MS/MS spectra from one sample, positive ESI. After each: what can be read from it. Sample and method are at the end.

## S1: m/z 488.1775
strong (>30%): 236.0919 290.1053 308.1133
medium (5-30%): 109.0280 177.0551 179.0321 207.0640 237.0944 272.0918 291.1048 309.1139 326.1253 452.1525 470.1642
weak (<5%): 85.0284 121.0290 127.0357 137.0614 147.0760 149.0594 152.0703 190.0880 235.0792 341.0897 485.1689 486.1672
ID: C21H30NO12+; most likely C21H29NO12 as [M+H]+. No structure assigned. (p = 0.83). RT 1.4 min.
Peak formulas, by exact mass: 85.0284 = C4H5O2+; 109.0280 = C6H5O2+; 121.0290 = C7H5O2+; 149.0594 = C9H9O2+; 152.0703 = C8H10NO2+; 177.0551 = C10H9O3+; 236.0919 = C12H14NO4+; 308.1133 = C15H18NO6+ loss of C6H12O6

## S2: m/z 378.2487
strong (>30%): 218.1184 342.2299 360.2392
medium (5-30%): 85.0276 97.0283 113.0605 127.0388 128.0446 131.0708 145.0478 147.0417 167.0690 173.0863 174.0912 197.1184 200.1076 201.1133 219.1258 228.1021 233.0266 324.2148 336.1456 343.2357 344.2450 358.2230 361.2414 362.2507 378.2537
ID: Tentatively O=C(CCCO)CCCCC(O)CCCC(O)C1NC(CO)C(O)C1O or a related isomer (C18H35NO7, [M+H]+). RT 1.4 min.

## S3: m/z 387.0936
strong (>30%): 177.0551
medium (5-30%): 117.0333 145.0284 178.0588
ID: [M+H]+ of C16H18O11; best candidate, uncertain: O-Feruloylgalactaric acid, COc1cc(C=CC(=O)OC(C(=O)O)C(O)C(O)C(O)C(=O)O)ccc1O. (p = 0.50). RT 1.4 min.
Candidates for C16H18O11 [M+H]+, with the chance of each: O-Feruloylgalactaric acid, COc1cc(C=CC(=O)OC(C(=O)O)C(O)C(O)C(O)C(=O)O)ccc1O (50%); none of these (50%)
Peak formulas, by exact mass: 117.0333 = C8H5O+; 145.0284 = C9H5O2+; 177.0551 = C10H9O3+

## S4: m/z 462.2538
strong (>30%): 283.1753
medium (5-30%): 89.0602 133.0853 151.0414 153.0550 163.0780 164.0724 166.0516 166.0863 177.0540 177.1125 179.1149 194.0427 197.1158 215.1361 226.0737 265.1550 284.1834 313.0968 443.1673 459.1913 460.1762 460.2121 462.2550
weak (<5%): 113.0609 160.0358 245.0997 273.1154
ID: C18H40NO12+; most likely C18H36O12 as [M+NH4]+. No structure assigned. Likely class: Organooxygen compounds. A better scan would help confirm this. (p = 0.87). RT 1.4 min.
Candidates for C18H36O12 [M+NH4]+, with the chance of each: OCCOCCOCCOCCOCCOCCOC1OC(CO)C(O)C(O)C1O (in silico) (17%); none of these (83%)
Peak formulas, by exact mass: 89.0602 = C4H9O2+; 133.0853 = C6H13O3+; 153.0550 = C8H9O3+; 166.0863 = C9H12NO2+; 177.0540 = C10H9O3+; 177.1125 = C8H17O4+; 283.1753 = C12H27O7+ loss of C6H13NO5; 462.2550 = precursor

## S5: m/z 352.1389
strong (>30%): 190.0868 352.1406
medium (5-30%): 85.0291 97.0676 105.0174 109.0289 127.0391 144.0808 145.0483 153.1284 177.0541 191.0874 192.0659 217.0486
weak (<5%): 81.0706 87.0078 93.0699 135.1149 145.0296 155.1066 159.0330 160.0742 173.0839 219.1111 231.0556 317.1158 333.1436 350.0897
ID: Tentative composition C17H22NO7+. (p = 0.81). RT 1.4 min.
Peak formulas, by exact mass: 81.0706 = C6H9+; 85.0291 = C4H5O2+; 87.0078 = C3H3O3+; 93.0699 = C7H9+; 105.0174 = C3H5O4+; 109.0289 = C6H5O2+; 127.0391 = C6H7O3+; 144.0808 = C10H10N+; 153.1284 = C10H17O+ loss of C7H5NO6; 155.1066 = C9H15O2+ loss of C8H7NO5; 177.0541 = C10H9O3+ loss of C7H13NO4; 190.0868 = C11H12NO2+ loss of C6H10O5; 192.0659 = C10H10NO3+ loss of C7H12O4; 352.1406 = precursor

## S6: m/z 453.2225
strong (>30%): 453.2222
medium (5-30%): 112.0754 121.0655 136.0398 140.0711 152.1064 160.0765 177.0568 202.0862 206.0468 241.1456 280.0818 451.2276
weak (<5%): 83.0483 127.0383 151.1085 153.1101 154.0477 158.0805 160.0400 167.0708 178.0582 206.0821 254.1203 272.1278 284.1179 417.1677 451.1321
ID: Small ions: 167.0708 C9H11O3+, 140.0711 C7H10NO2+, 121.0655 C8H9O+. RT 1.4 min.

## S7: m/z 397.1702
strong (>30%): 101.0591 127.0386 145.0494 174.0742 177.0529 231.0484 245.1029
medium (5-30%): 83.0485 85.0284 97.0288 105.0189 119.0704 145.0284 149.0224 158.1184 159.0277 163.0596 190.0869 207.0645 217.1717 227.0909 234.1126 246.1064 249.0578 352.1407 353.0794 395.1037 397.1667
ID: Small ions: 119.0704 C5H11O3+, 105.0189 C3H5O4+, 97.0288 C5H5O2+, 85.0284 C4H5O2+. RT 1.5 min.

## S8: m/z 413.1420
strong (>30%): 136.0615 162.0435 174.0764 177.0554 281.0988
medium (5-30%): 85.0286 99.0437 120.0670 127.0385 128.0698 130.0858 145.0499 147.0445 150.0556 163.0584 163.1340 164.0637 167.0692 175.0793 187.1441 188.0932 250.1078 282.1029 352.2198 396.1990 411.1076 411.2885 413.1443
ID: [M+H]+ of C15H20N6O8, probably N6-Threonylcarbamoyladenosine, CC(O)C(NC(=O)Nc1ncnc2c1ncn2C1OC(CO)C(O)C1O)C(=O)O. Likely class: Purine nucleosides. (p = 0.76). RT 1.5 min.
Candidates for C15H20N6O8 [M+H]+, with the chance of each: N6-Threonylcarbamoyladenosine, CC(O)C(NC(=O)Nc1ncnc2c1ncn2C1OC(CO)C(O)C1O)C(=O)O (76%); CC(O)C(NC(=O)N(c1ncnc2nc[nH]c12)C1OC(CO)C(O)C1O)C(=O)O (3%); CC(O)C(N)C(=O)OC(=O)Nc1ncnc2c1ncn2C1OC(CO)C(O)C1O (3%); none of these (18%)
Peak formulas, by exact mass: 85.0286 = C4H5O2+; 99.0437 = C5H7O2+; 127.0385 = C6H7O3+; 128.0698 = C6H10NO2+; 130.0858 = C6H12NO2+; 145.0499 = C6H9O4+; 147.0445 = C9H7O2+; 150.0556 = C8H8NO2+; 162.0435 = C8H6N2O2+•; 174.0764 = C7H12NO4+; 177.0554 = C10H9O3+; 188.0932 = C9H10N5+; 413.1443 = precursor

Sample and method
Sample origin: Citrus sinensis
Mass spectrometer: maXis 4G
Preparation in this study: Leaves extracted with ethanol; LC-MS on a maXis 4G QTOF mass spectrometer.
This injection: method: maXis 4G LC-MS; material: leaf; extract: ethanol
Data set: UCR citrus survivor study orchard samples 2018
